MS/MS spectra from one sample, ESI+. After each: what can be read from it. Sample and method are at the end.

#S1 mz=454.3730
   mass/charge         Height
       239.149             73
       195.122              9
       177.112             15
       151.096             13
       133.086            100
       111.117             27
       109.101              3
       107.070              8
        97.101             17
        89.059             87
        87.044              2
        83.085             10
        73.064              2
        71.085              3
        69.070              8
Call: Tentatively CCCCCCCCCCCOCCOCCOCCOCCOCCOCCO or a related isomer (C23H48O7, [M+NH4]+). It comes off at 1024 s.
Assigned peaks: m/z 69.070 C5H9+; m/z 83.085 C6H11+; m/z 89.059 C4H9O2+; m/z 97.101 C7H13+; m/z 107.070 C4H11O3+; m/z 111.117 C8H15+; m/z 133.086 C6H13O3+; m/z 151.096 C6H15O4+; m/z 177.112 C8H17O4+; m/z 195.122 C8H19O5+; m/z 239.149 C10H23O6+

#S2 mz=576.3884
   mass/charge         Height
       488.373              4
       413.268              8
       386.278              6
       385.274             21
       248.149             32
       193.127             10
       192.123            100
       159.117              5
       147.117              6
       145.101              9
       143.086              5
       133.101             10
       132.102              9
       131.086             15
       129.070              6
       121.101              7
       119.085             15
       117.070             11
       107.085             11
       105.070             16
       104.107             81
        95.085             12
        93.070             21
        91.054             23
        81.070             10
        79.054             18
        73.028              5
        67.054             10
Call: Tentative composition C33H54NO7+. It comes off at 1029 s.
Assigned peaks: m/z 67.054 C5H7+; m/z 73.028 C3H5O2+; m/z 79.054 C6H7+; m/z 81.070 C6H9+; m/z 91.054 C7H7+; m/z 93.070 C7H9+; m/z 95.085 C7H11+; m/z 104.107 C5H14NO+; m/z 105.070 C8H9+; m/z 107.085 C8H11+; m/z 117.070 C9H9+; m/z 119.085 C9H11+; m/z 121.101 C9H13+; m/z 129.070 C10H9+; m/z 131.086 C10H11+; m/z 132.102 C6H14NO2+; m/z 133.101 C10H13+; m/z 143.086 C11H11+; m/z 145.101 C11H13+; m/z 147.117 C11H15+; m/z 159.117 C12H15+; m/z 192.123 C8H18NO4+; m/z 248.149 C11H22NO5+; m/z 385.274 C25H37O3+; m/z 413.268 C26H37O4+; m/z 488.373 C30H50NO4+ (loss of C3H4O3)

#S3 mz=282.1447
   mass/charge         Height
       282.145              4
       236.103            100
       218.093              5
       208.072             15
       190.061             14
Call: Tentatively CCOC(=O)C(=CNc1cc(C)nn1C)C(=O)OCC (C13H19N3O4, [M+H]+). It comes off at 1038 s.
Assigned peaks: m/z 208.072 C9H10N3O3+ (loss of C4H10O); m/z 218.093 C11H12N3O2+ (loss of C2H8O2); m/z 236.103 C11H14N3O3+ (loss of C2H6O); m/z 282.145 C13H20N3O4+ (precursor)
Chance of each structure for C13H19N3O4 [M+H]+: CCOC(=O)C(=CNc1cc(C)nn1C)C(=O)OCC, p=52%; CCOC(=O)C(=CNc1ccnn1CC)C(=O)OCC, p=6%; CCOC(=O)Nc1cc(NC(=O)OCC)c(C)nc1C, p=5%; other, p=37%

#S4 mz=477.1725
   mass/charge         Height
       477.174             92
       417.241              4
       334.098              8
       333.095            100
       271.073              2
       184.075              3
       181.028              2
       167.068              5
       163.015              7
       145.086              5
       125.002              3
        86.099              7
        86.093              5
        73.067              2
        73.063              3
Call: Tentative composition C22H30NaO10+. This scan alone may not settle the call. It comes off at 1044 s.
Assigned peaks: m/z 145.086 C7H13O3+; m/z 167.068 C7H12NaO3+; m/z 333.095 C15H18NaO7+; m/z 477.174 C22H30NaO10+ (precursor)

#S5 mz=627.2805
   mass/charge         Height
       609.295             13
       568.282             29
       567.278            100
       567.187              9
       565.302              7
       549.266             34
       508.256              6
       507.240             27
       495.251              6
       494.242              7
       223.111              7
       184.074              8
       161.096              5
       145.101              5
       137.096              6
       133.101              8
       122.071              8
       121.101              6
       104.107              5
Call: Tentative composition C35H39N4O7+. This scan alone may not settle the call. It comes off at 1051 s.

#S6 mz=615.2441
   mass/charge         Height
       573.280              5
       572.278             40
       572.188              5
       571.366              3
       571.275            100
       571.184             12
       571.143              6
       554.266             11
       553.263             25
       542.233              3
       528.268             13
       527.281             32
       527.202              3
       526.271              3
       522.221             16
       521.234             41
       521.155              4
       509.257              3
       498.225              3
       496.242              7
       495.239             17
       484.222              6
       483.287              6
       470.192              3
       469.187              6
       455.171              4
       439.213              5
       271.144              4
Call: The ion is C33H35N4O8+. This scan alone may not settle the call. Much of the strong signal is not assigned to this ion. It comes off at 1059 s.

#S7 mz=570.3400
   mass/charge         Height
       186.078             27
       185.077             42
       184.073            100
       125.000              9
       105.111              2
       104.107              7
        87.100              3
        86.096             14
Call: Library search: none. No formula scored well. Low-mass fragments fit 104.107 C5H14NO+, 86.096 C5H12N+. It comes off at 1064 s.

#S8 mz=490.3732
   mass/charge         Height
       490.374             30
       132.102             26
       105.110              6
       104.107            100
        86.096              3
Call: [M+H]+ of C26H51NO7; probably LDGCC 16:0, CCCCCCCCCCCCCCCC(=O)OCC(O)COC(OCC[N+](C)(C)C)C(=O)[O-] or a near isomer. It comes off at 1067 s.
Assigned peaks: m/z 104.107 C5H14NO+; m/z 132.102 C6H14NO2+; m/z 490.374 C26H52NO7+ (precursor)
Chance of each structure for C26H51NO7 [M+H]+: LDGCC 16:0, CCCCCCCCCCCCCCCC(=O)OCC(O)COC(OCC[N+](C)(C)C)C(=O)[O-], p=84%; other, p=16%

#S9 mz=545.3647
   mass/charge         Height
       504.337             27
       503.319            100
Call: Ion C27H54NaO9+, likely [M+Na]+ of C27H54O9; structure open. Likely class: Organooxygen compounds. This ion alone may not settle the call. It comes off at 1070 s.
Assigned peaks: m/z 503.319 C24H48NaO9+ (loss of C3H6)

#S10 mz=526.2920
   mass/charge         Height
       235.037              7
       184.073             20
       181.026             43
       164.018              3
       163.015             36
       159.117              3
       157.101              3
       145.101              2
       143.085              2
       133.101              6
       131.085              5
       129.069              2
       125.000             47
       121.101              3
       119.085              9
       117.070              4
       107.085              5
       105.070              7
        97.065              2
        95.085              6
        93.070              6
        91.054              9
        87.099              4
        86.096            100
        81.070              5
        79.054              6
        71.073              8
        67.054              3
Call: Tentative composition C27H45NO7P+. Likely class: Glycerophospholipids. It comes off at 1072 s.
Assigned peaks: m/z 79.054 C6H7+; m/z 81.070 C6H9+; m/z 86.096 C5H12N+; m/z 91.054 C7H7+; m/z 93.070 C7H9+; m/z 95.085 C7H11+; m/z 105.070 C8H9+; m/z 107.085 C8H11+; m/z 117.070 C9H9+; m/z 119.085 C9H11+; m/z 125.000 C2H6O4P+; m/z 131.085 C10H11+; m/z 133.101 C10H13+; m/z 163.015 C5H8O4P+; m/z 181.026 C5H10O5P+; m/z 184.073 C5H15NO4P+; m/z 235.037 C8H12O6P+

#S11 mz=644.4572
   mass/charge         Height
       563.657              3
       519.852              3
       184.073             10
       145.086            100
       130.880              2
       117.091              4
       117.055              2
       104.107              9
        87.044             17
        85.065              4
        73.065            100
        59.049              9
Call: Ion C31H66NO12+, likely [M+NH4]+ of C31H62O12; structure open. It comes off at 1076 s.
Assigned peaks: m/z 59.049 C3H7O+; m/z 73.065 C4H9O+; m/z 85.065 C5H9O+; m/z 87.044 C4H7O2+; m/z 145.086 C7H13O3+

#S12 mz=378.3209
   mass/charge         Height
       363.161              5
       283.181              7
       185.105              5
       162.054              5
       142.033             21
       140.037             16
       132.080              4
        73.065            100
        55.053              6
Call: The ion is C20H44NO5+. This scan alone may not settle the call. It comes off at 1077 s.
Assigned peaks: m/z 55.053 C4H7+; m/z 73.065 C4H9O+
Chance of each structure: 1,6,11,16,21-pentaoxacyclopentacosane, C1CCOCCCCOCCCCOCCCCOCCCCOC1 as [M+NH4]+, p=44%; 4-[4-[4-[4-(4-aminobutoxy)butoxy]butoxy]butoxy]butan-1-ol, NCCCCOCCCCOCCCCOCCCCOCCCCO as [M+H]+, p=5%; other, p=51%

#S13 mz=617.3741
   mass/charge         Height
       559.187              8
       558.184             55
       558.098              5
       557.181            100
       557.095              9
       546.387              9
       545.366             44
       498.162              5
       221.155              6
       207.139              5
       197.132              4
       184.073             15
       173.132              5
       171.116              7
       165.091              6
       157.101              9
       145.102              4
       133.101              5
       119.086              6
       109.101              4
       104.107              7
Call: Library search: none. No formula scored well. Low-mass fragments fit 171.116 C13H15+, 157.101 C12H13+, 119.086 C9H11+, 104.107 C5H14NO+. It comes off at 1098 s.

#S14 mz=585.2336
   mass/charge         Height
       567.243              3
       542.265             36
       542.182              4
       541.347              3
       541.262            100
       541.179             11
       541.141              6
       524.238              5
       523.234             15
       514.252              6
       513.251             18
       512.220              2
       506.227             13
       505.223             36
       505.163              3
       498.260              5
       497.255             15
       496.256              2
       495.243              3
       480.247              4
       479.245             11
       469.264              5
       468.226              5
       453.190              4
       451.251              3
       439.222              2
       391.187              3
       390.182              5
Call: Tentative composition C32H33N4O7+. This scan alone may not settle the call. Much of the strong signal is not assigned to this ion. It comes off at 1103 s.

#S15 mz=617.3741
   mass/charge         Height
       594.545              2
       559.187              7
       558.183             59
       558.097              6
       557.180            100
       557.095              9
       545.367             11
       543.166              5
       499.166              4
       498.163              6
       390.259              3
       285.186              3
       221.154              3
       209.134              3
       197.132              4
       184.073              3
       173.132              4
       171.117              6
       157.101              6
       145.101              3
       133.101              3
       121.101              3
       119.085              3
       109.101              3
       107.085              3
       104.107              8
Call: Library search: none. No formula scored well. Low-mass fragments fit 171.117 C13H15+, 157.101 C12H13+, 104.107 C5H14NO+. It comes off at 1103 s.

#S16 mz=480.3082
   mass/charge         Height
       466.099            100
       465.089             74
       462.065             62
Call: The ion is C23H47NO7P+. This scan alone may not settle the call. It comes off at 1107 s.

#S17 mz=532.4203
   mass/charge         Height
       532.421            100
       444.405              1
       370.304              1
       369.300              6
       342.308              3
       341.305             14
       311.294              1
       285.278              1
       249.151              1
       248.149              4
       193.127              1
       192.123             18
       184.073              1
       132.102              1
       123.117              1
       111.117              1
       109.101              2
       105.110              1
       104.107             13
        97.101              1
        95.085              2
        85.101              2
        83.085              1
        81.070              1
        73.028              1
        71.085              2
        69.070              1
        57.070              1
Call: Tentative composition C29H58NO7+. The call may need more than this one scan. It comes off at 1117 s.
Assigned peaks: m/z 57.070 C4H9+; m/z 69.070 C5H9+; m/z 71.085 C5H11+; m/z 73.028 C3H5O2+; m/z 81.070 C6H9+; m/z 83.085 C6H11+; m/z 85.101 C6H13+; m/z 95.085 C7H11+; m/z 97.101 C7H13+; m/z 109.101 C8H13+; m/z 123.117 C9H15+; m/z 192.123 C8H18NO4+; m/z 248.149 C11H22NO5+; m/z 285.278 C18H37O2+; m/z 311.294 C20H39O2+; m/z 341.305 C21H41O3+; m/z 369.300 C22H41O4+; m/z 444.405 C26H54NO4+ (loss of C3H4O3); m/z 532.421 C29H58NO7+ (precursor)

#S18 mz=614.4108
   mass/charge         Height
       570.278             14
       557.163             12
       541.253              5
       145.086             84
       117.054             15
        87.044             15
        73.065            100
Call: Ion C29H60NO12+, likely [M+NH4]+ of C29H56O12; structure open. It comes off at 1118 s.
Assigned peaks: m/z 73.065 C4H9O+; m/z 87.044 C4H7O2+; m/z 117.054 C5H9O3+; m/z 145.086 C7H13O3+

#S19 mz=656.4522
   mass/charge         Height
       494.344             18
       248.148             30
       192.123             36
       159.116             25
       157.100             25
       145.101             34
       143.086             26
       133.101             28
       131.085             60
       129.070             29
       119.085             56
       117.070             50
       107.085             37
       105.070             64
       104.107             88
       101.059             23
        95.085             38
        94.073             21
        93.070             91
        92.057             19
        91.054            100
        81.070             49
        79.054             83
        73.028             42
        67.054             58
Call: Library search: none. Candidate ion formulas, none certain: C39H62NO7+ 0.62. If right, neutral C39H61NO7, [M+H]+. Assuming C39H62NO7+: assigned ions: 248.148 C11H22NO5+, 192.123 C8H18NO4+, 159.116 C12H15+, 157.100 C12H13+, 145.101 C11H13+, 143.086 C11H11+, 133.101 C10H13+, 131.085 C10H11+, 129.070 C10H9+, 119.085 C9H11+, 117.070 C9H9+, 107.085 C8H11+, 105.070 C8H9+, 104.107 C5H14NO+, 101.059 C5H9O2+, 95.085 C7H11+, 93.070 C7H9+, 91.054 C7H7+, 81.070 C6H9+, 79.054 C6H7+, 73.028 C3H5O2+, 67.054 C5H7+. It comes off at 1119 s.

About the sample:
Source given for the study: environmental samples
MS platform: Q Exactive
Preparation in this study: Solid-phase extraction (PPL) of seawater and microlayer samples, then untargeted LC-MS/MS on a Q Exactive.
Material: total organic matter
Extract: solid-phase extraction (PPL)
Setting: seaspray mesocosm
Study: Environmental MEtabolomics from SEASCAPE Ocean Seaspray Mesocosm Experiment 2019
